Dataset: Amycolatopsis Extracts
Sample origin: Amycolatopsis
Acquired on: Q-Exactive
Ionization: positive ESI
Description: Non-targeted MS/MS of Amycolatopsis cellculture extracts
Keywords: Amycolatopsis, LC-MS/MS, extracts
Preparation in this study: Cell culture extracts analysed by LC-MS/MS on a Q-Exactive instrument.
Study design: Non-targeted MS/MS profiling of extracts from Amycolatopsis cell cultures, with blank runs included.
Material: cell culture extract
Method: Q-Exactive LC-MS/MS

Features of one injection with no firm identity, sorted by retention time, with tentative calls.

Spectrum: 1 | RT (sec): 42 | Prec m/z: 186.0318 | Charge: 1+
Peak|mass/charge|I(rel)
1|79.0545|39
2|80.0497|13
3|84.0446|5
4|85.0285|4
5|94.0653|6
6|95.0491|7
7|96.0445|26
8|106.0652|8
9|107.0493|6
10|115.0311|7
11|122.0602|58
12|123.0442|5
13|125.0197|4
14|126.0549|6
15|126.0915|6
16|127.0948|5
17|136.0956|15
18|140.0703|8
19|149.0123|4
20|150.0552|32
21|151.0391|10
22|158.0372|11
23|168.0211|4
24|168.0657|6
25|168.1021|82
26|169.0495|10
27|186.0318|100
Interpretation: Likely formula C8H8ClNO2 ([M+H]+, ion C8H9ClNO2+). (p = 0.76).
Fragment ions: 79.0545 C6H7+; 80.0497 C5H6N+; 84.0446 C4H6NO+; 85.0285 C4H5O2+; 94.0653 C6H8N+ loss of C2HClO2; 95.0491 C6H7O+ loss of C2H2ClNO; 96.0445 C5H6NO+ loss of C3H3ClO; 106.0652 C7H8N+ loss of CHClO2; 107.0493 C7H7O+ loss of CH2ClNO; 115.0311 C6H8Cl+ loss of C2HNO2; 122.0602 C7H8NO+ loss of CHClO; 123.0442 C7H7O2+ loss of CH2ClN; 126.0549 C6H8NO2+ loss of C2HCl; 150.0552 C8H8NO2+ loss of HCl; 158.0372 C7H9ClNO+ loss of CO; 168.0211 C8H7ClNO+ loss of H2O; 186.0318 C8H9ClNO2+ (precursor)

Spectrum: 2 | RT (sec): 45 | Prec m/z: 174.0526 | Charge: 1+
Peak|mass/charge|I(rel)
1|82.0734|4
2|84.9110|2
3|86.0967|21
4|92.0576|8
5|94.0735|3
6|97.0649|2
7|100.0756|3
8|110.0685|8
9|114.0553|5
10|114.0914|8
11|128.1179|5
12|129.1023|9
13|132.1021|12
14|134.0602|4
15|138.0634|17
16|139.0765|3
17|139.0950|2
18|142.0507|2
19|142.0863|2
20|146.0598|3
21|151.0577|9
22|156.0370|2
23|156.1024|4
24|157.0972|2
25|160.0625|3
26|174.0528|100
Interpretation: Tentative composition C8H9NNaO2+. Another ion of the same compound would help confirm this.

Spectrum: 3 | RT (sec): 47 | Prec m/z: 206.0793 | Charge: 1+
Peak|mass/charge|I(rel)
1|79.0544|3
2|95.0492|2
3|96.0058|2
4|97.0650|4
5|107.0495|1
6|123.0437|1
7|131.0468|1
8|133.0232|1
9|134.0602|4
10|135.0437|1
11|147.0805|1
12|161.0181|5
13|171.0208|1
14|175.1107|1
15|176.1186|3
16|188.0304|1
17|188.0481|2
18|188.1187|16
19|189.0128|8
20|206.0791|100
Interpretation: Tentative composition C9H13NNaO3+. Another ion of the same compound would help confirm this.

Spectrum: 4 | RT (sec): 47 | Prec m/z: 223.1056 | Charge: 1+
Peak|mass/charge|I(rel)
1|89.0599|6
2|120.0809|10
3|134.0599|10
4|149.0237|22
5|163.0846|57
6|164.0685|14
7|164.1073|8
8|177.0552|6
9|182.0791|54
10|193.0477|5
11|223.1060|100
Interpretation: Tentative composition C9H16N2NaO3+. (p = 0.51).
Fragment ions: 89.0599 C4H9O2+; 120.0809 C8H10N+; 134.0599 C8H8NO+ loss of CH8NNaO2; 163.0846 C7H12N2NaO+ loss of C2H4O2; 164.0685 C7H11NNaO2+ loss of C2H5NO; 182.0791 C7H13NNaO3+ loss of C2H3N; 223.1060 C9H16N2NaO3+ (precursor)

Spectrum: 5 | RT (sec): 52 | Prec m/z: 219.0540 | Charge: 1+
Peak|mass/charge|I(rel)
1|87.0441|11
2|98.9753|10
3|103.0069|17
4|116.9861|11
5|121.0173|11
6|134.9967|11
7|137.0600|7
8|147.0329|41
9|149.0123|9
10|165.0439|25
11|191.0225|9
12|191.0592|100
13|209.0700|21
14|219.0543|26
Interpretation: Reads as calcium adduct ion (CaC7H15O5+). (p = 0.77)

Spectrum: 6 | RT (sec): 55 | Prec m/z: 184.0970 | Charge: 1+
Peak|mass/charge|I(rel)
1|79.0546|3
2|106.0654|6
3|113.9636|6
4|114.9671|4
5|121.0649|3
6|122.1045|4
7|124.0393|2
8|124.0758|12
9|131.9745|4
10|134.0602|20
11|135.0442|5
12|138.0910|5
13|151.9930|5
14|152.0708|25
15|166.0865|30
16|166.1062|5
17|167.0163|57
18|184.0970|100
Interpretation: Likely formula C9H13NO3 ([M+H]+, ion C9H14NO3+). (p = 0.89).
Fragment ions: 79.0546 C6H7+; 106.0654 C7H8N+ loss of C2H6O3; 121.0649 C8H9O+ loss of CH5NO2; 124.0393 C6H6NO2+ loss of C3H8O; 124.0758 C7H10NO+ loss of C2H4O2; 134.0602 C8H8NO+ loss of CH6O2; 135.0442 C8H7O2+ loss of CH7NO; 138.0910 C8H12NO+ loss of CH2O2; 152.0708 C8H10NO2+ loss of CH4O; 166.0865 C9H12NO2+ loss of H2O; 184.0970 C9H14NO3+ (precursor)

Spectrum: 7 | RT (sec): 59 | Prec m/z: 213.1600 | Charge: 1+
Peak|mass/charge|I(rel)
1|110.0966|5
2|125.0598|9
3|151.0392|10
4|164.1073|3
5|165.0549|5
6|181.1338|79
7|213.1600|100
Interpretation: Likely formula C11H20N2O2 ([M+H]+, ion C11H21N2O2+). (p = 0.82).
Fragment ions: 110.0966 C7H12N+; 125.0598 C7H9O2+ loss of C4H12N2; 164.1073 C10H14NO+ loss of CH7NO; 181.1338 C10H17N2O+ loss of CH4O; 213.1600 C11H21N2O2+ (precursor)

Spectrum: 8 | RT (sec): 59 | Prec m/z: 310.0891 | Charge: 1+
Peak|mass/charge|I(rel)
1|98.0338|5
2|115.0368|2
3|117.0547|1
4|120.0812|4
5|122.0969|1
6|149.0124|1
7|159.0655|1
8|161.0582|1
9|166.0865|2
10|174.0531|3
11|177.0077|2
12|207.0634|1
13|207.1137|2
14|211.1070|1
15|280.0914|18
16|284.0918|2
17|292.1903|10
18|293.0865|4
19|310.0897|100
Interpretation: Tentative composition C12H17NNaO7+. Another ion of the same compound would help confirm this.

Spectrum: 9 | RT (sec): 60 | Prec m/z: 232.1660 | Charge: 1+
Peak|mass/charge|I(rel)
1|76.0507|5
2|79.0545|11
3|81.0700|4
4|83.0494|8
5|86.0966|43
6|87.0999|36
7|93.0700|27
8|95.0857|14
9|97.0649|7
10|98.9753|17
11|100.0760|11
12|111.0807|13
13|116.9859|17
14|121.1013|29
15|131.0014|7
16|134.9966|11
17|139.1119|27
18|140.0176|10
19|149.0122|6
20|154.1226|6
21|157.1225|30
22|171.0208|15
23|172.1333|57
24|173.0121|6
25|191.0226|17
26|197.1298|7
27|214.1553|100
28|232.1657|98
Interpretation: Tentative composition C10H22N3O3+. (p = 0.51).
Fragment ions: 79.0545 C6H7+; 81.0700 C6H9+; 83.0494 C5H7O+; 86.0966 C5H12N+; 93.0700 C7H9+; 95.0857 C7H11+; 97.0649 C6H9O+; 100.0760 C5H10NO+; 111.0807 C7H11O+; 121.1013 C9H13+; 139.1119 C9H15O+ loss of CH7N3O2; 154.1226 C9H16NO+ loss of CH6N2O2; 157.1225 C9H17O2+ loss of CH5N3O; 172.1333 C9H18NO2+ loss of CH4N2O; 214.1553 C10H20N3O2+ loss of H2O; 232.1657 C10H22N3O3+ (precursor)

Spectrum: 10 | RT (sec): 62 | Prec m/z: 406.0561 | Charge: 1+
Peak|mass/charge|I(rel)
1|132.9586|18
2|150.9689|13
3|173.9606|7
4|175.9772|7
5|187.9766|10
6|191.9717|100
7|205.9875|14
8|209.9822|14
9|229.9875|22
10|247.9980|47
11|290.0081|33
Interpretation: Reads as inorganic or metal-containing ion. (p = 0.80)

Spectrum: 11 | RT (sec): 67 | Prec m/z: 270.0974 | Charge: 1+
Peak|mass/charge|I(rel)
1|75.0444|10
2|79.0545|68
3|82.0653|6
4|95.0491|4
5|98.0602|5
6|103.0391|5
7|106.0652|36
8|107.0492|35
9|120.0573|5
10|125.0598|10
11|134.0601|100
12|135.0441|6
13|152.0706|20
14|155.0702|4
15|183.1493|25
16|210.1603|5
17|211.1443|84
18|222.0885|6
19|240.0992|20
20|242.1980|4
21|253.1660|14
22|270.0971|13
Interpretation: Tentative composition C12H16NO6+. (p = 0.63).
Fragment ions: 75.0444 C3H7O2+; 79.0545 C6H7+; 82.0653 C5H8N+; 95.0491 C6H7O+; 98.0602 C5H8NO+; 103.0391 C4H7O3+; 106.0652 C7H8N+; 107.0492 C7H7O+; 125.0598 C7H9O2+; 134.0601 C8H8NO+; 135.0441 C8H7O2+; 152.0706 C8H10NO2+; 155.0702 C8H11O3+; 270.0971 C12H16NO6+ (precursor)

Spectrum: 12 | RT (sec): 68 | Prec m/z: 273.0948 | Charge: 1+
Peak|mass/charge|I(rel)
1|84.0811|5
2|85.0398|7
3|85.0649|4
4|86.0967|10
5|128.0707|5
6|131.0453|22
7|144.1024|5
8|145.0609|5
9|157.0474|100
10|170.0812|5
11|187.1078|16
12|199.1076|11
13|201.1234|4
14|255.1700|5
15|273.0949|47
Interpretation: Small ions: 145.0609 C5H9N2O3+, 86.0967 C5H12N+, 85.0398 C3H5N2O+. Formula candidates: C8H13N6O5+ 0.44.

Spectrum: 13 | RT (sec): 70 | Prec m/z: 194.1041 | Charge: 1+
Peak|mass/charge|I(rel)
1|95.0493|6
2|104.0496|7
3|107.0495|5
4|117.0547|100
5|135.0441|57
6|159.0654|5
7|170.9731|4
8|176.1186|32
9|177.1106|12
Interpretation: Small ions: 117.0547 C5H9O3+.

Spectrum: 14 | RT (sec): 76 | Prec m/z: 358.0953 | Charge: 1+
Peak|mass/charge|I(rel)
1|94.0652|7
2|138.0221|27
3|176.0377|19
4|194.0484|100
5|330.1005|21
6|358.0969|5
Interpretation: Mass differences fit CO to 330.1005. Formula candidates: C15H20NO7S+ 0.89. Under C15H20NO7S+: fragments: 330.1005 C14H20NO6S+, 194.0484 C6H12NO4S+, 176.0377 C6H10NO3S+, 138.0221 C3H8NO3S+, 94.0652 C6H8N+.

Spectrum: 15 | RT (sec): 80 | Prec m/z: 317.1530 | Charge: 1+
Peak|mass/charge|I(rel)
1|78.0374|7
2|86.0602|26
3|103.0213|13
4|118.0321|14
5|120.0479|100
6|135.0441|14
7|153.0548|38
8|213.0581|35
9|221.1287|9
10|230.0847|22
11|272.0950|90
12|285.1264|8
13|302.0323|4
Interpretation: Likely formula C14H24N2O4S ([M+H]+, ion C14H25N2O4S+). (p = 0.79).
Fragment ions: 78.0374 C2H8NS+; 86.0602 C4H8NO+; 103.0213 C4H7OS+; 118.0321 C4H8NOS+; 120.0479 C4H10NOS+; 135.0441 C8H7O2+; 153.0548 C8H9O3+; 213.0581 C10H13O3S+; 221.1287 C12H17N2O2+ loss of C2H8O2S; 230.0847 C10H16NO3S+ loss of C4H9NO; 272.0950 C12H18NO4S+ loss of C2H7N; 285.1264 C13H21N2O3S+ loss of CH4O

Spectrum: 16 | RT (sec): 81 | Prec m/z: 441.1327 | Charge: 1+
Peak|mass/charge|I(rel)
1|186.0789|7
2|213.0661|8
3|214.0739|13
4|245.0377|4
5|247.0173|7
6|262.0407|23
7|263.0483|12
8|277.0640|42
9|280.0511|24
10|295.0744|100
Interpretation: Mass differences fit C6H10O4 to 295.0744. Formula candidates: C19H25N2O8S+ 0.31.

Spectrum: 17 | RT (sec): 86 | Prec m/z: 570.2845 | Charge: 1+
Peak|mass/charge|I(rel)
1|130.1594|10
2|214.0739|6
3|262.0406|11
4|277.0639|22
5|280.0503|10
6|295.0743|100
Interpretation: Small ions: 130.1594 C8H20N+. Formula candidates: C27H44N3O8S+ 0.16.

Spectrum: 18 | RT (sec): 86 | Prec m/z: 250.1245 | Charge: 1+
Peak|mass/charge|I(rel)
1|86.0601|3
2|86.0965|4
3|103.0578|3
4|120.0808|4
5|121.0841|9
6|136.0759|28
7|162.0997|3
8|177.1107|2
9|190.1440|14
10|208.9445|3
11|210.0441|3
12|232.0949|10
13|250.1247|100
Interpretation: Small ions: 136.0759 C8H10NO+, 120.0808 C8H10N+, 86.0965 C5H12N+, 86.0601 C4H8NO+. Possible markers: 136.0759 (tyrosine immonium), 120.0808 (phenylalanine immonium).

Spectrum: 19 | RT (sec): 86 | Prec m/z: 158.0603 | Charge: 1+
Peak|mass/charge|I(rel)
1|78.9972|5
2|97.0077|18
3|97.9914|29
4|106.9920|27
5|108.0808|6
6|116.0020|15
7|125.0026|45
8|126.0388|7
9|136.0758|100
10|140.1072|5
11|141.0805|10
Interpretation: Small ions: 108.0808 C7H10N+.
